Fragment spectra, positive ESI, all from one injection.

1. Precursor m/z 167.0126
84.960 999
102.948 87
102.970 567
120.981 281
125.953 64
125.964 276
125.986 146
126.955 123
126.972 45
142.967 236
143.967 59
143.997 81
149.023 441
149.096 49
Reads as inorganic or metal-containing ion. Estimated probability 0.80. tR 1.0 min.

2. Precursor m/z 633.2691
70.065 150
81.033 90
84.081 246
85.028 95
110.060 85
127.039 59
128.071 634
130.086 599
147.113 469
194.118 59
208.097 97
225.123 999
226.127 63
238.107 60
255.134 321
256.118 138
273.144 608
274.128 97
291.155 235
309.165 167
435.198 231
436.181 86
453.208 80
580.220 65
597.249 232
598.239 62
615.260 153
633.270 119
Ion C24H45N2O17+, likely [M+H]+ of C24H44N2O17; structure open. Estimated probability 0.89. tR 1.7 min.
Fragment ions: 70.065 C4H8N+; 81.033 C5H5O+; 84.081 C5H10N+; 85.028 C4H5O2+; 110.060 C6H8NO+; 127.039 C6H7O3+; 128.071 C6H10NO2+; 130.086 C6H12NO2+; 147.113 C6H15N2O2+; 194.118 C11H16NO2+; 208.097 C11H14NO3+; 225.123 C11H17N2O3+; 238.107 C12H16NO4+; 255.134 C12H19N2O4+; 256.118 C12H18NO5+; 273.144 C12H21N2O5+; 274.128 C12H20NO6+; 291.155 C12H23N2O6+; 309.165 C12H25N2O7+; 435.198 C18H31N2O10+; 436.181 C18H30NO11+; 453.208 C18H33N2O11+; 597.249 C24H41N2O15+ loss of 2 H2O; 615.260 C24H43N2O16+ loss of H2O; 633.270 precursor

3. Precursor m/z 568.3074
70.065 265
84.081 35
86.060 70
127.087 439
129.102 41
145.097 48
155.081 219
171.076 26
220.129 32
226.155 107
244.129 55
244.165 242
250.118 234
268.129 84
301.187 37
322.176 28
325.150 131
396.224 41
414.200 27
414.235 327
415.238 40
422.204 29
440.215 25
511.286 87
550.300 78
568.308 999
Tentative formulas, best first: C25H42N7O8+ (score 0.11, explains 100%). By mass alone: 171.076 C7H11N2O3+, 155.081 C7H11N2O2+, 145.097 C6H13N2O2+, 129.102 C6H13N2O+, 127.087 C6H11N2O+, 86.060 C4H8NO+, 84.081 C5H10N+, 70.065 C4H8N+. tR 1.7 min.

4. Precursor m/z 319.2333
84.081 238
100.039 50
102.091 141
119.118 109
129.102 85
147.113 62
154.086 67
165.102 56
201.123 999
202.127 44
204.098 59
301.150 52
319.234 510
Ion C14H31N4O4+, likely [M+H]+ of C14H30N4O4; structure open. Estimated probability 0.89. tR 1.7 min.
Structure candidates for C14H30N4O4 [M+H]+, most likely first: NCCCCCN(O)C(=O)CCC(=O)NCCCCCNO (in silico) (0.17); NCCCCCN(O)C(=O)CCC(=O)N(O)CCCCCN (in silico) (0.04); other (0.79)
Fragment ions: 84.081 C5H10N+; 100.039 C4H6NO2+; 102.091 C5H12NO+; 119.118 C5H15N2O+; 129.102 C6H13N2O+; 147.113 C6H15N2O2+; 154.086 C8H12NO2+; 165.102 C9H13N2O+; 201.123 C9H17N2O3+; 204.098 C7H14N3O4+; 319.234 precursor

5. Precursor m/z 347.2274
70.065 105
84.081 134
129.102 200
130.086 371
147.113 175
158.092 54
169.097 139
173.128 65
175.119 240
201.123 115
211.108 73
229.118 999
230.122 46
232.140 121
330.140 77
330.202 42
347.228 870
By mass alone: 173.128 C8H17N2O2+, 169.097 C8H13N2O2+, 158.092 C6H12N3O2+, 147.113 C6H15N2O2+, 130.086 C6H12NO2+, 129.102 C6H13N2O+, 84.081 C5H10N+, 70.065 C4H8N+. tR 1.8 min.

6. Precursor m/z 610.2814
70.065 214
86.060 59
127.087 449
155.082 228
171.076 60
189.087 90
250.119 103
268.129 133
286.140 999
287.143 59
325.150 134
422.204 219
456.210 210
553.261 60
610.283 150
Tentatively NCC(=O)N1CCCC1C(=O)N1CC(O)CC1C(=O)NCC(=O)N1CCCC1C(=O)N1CC(O)CC1C(=O)NCC(=O)O or a related isomer (C26H39N7O10, [M+H]+). Estimated probability 0.61. tR 1.8 min.
Structure candidates for C26H39N7O10 [M+H]+, most likely first: NCC(=O)N1CCCC1C(=O)N1CC(O)CC1C(=O)NCC(=O)N1CCCC1C(=O)N1CC(O)CC1C(=O)NCC(=O)O (0.61); other (0.39)
Fragment ions: 70.065 C4H8N+; 86.060 C4H8NO+; 127.087 C6H11N2O+; 155.082 C7H11N2O2+; 171.076 C7H11N2O3+; 189.087 C7H13N2O4+; 250.119 C12H16N3O3+; 268.129 C12H18N3O4+; 286.140 C12H20N3O5+; 325.150 C14H21N4O5+; 422.204 C19H28N5O6+; 456.210 C19H30N5O8+; 553.261 C24H37N6O9+ loss of C2H3NO; 610.283 precursor

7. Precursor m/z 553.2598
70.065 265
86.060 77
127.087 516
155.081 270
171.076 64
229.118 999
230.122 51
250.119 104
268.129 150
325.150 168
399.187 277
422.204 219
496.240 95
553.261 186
Tentatively NCC(=O)N1CCCC1C(=O)N1CC(O)CC1C(=O)NCC(=O)N1CCCC1C(=O)N1CC(O)CC1C(=O)O or a related isomer (C24H36N6O9, [M+H]+). Likely class: Carboxylic acids and derivatives. Estimated probability 0.52. tR 1.8 min.
Structure candidates for C24H36N6O9 [M+H]+, most likely first: NCC(=O)N1CCCC1C(=O)N1CC(O)CC1C(=O)NCC(=O)N1CCCC1C(=O)N1CC(O)CC1C(=O)O (0.37); other (0.63)
Fragment ions: 70.065 C4H8N+; 86.060 C4H8NO+; 127.087 C6H11N2O+; 155.081 C7H11N2O2+; 171.076 C7H11N2O3+; 229.118 C10H17N2O4+; 250.119 C12H16N3O3+; 268.129 C12H18N3O4+; 399.187 C17H27N4O7+; 422.204 C19H28N5O6+; 496.240 C22H34N5O8+ loss of C2H3NO; 553.261 precursor

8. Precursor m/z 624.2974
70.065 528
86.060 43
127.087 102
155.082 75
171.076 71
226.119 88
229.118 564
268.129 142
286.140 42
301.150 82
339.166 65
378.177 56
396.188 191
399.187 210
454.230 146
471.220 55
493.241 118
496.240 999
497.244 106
By mass alone: 171.076 C7H11N2O3+, 155.082 C7H11N2O2+, 127.087 C6H11N2O+, 70.065 C4H8N+. tR 1.8 min.

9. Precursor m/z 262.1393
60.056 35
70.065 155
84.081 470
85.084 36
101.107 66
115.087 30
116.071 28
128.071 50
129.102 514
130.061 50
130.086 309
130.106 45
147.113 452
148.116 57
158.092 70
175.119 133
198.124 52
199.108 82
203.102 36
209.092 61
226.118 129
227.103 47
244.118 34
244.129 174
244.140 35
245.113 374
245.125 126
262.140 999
Tentative composition C10H20N3O5+. The call may need more than this one scan. Estimated probability 0.65. tR 1.8 min.
Fragment ions: 70.065 C4H8N+; 84.081 C5H10N+; 101.107 C5H13N2+; 115.087 C5H11N2O+; 116.071 C5H10NO2+; 128.071 C6H10NO2+; 129.102 C6H13N2O+; 130.061 C4H8N3O2+; 130.086 C6H12NO2+; 147.113 C6H15N2O2+; 158.092 C6H12N3O2+; 198.124 C9H16N3O2+ loss of CH2O2 + H2O; 199.108 C9H15N2O3+ loss of CH5NO2; 203.102 C8H15N2O4+ loss of C2H5NO; 209.092 C10H13N2O3+ loss of 2 H2O + NH3; 226.118 C10H16N3O3+ loss of 2 H2O; 227.103 C10H15N2O4+ loss of H2O + NH3; 244.129 C10H18N3O4+ loss of H2O; 245.113 C10H17N2O5+ loss of NH3; 262.140 precursor

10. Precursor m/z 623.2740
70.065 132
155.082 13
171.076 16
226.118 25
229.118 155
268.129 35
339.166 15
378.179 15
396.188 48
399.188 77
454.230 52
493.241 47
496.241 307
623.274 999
By mass alone: 171.076 C7H11N2O3+, 70.065 C4H8N+. tR 1.9 min.

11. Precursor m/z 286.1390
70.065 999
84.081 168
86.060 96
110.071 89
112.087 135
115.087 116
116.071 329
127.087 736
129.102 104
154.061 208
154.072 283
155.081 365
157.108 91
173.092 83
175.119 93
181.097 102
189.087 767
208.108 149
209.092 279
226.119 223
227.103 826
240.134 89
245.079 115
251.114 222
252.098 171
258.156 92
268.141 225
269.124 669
Tentative composition C12H20N3O5+. Likely class: Carboxylic acids and derivatives. Possibly formed in the source. Estimated probability 0.59. tR 1.9 min.
Fragment ions: 70.065 C4H8N+; 84.081 C5H10N+; 86.060 C4H8NO+; 110.071 C5H8N3+; 112.087 C5H10N3+; 115.087 C5H11N2O+; 116.071 C5H10NO2+; 127.087 C6H11N2O+; 129.102 C6H13N2O+; 154.061 C6H8N3O2+; 155.081 C7H11N2O2+; 173.092 C7H13N2O3+; 181.097 C9H13N2O2+; 189.087 C7H13N2O4+ loss of C5H7NO; 208.108 C10H14N3O2+ loss of C2H6O3; 209.092 C10H13N2O3+ loss of C2H7NO2; 226.119 C10H16N3O3+ loss of C2H4O2; 227.103 C10H15N2O4+ loss of C2H5NO; 240.134 C11H18N3O3+ loss of CH2O2; 252.098 C11H14N3O4+ loss of CH6O

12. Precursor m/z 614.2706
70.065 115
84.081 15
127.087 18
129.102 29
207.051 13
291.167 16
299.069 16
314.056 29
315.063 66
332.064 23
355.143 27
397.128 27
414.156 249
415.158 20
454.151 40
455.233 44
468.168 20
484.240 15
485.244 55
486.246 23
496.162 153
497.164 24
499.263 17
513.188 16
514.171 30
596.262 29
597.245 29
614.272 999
Precursor loses NH3 to 597.245. By mass alone: 129.102 C6H13N2O+, 127.087 C6H11N2O+, 84.081 C5H10N+, 70.065 C4H8N+. tR 1.9 min.

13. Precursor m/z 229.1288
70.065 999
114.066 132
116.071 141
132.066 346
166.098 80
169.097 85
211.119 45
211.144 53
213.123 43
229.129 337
[M+H]+ of C9H16N4O3, probably CC1NC(=NCCCC(N)C(=O)O)N=C1O. Likely class: Carboxylic acids and derivatives. Estimated probability 0.85. tR 1.9 min.
Structure candidates for C9H16N4O3 [M+H]+, most likely first: CC1NC(=NCCCC(N)C(=O)O)N=C1O (0.85); other (0.15)
Fragment ions: 70.065 C4H8N+; 114.066 C4H8N3O+; 116.071 C5H10NO2+; 132.066 C5H10NO3+ loss of C4H7N3; 166.098 C8H12N3O+ loss of CH5NO2; 169.097 C8H13N2O2+ loss of CH4N2O; 211.119 C9H15N4O2+ loss of H2O; 229.129 precursor

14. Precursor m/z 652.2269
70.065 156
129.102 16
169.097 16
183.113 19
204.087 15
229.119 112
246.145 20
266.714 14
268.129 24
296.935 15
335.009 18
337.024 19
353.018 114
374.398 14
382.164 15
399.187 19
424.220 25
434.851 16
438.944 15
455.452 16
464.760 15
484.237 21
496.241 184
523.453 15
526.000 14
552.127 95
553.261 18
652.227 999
By mass alone: 169.097 C8H13N2O2+, 129.102 C6H13N2O+, 70.065 C4H8N+. tR 1.9 min.

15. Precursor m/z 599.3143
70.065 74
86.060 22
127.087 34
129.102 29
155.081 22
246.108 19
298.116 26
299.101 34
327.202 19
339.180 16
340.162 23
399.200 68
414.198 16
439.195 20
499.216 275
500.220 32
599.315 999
By mass alone: 155.081 C7H11N2O2+, 129.102 C6H13N2O+, 127.087 C6H11N2O+, 86.060 C4H8NO+, 70.065 C4H8N+. tR 1.9 min.

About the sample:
Species: Micromonospora chokoriensis
MS platform: Q Exactive
Extract: Bligh and Dyer extraction, lower layer, methanol reconstituted
Medium: A1 agar
Method: Q Exactive
Project: Micromonospora DesFerrioxamines
Accession: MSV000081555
